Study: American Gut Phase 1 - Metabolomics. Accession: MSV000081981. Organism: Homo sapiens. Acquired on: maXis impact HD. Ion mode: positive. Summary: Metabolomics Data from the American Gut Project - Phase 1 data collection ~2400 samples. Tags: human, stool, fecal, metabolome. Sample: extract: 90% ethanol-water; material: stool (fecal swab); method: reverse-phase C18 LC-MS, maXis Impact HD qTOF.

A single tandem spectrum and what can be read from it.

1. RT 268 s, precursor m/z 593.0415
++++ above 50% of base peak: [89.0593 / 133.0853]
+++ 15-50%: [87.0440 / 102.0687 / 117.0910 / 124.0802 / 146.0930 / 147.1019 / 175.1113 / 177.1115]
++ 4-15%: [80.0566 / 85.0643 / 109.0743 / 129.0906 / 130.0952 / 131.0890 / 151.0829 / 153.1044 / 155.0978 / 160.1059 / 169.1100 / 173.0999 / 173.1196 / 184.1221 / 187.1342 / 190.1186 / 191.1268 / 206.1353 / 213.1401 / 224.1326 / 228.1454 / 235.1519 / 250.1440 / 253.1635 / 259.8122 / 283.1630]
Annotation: Small ions: 147.1019 C7H15O3+, 117.0910 C6H13O2+, 89.0593 C4H9O2+, 87.0440 C4H7O2+. Formula: undetermined. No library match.
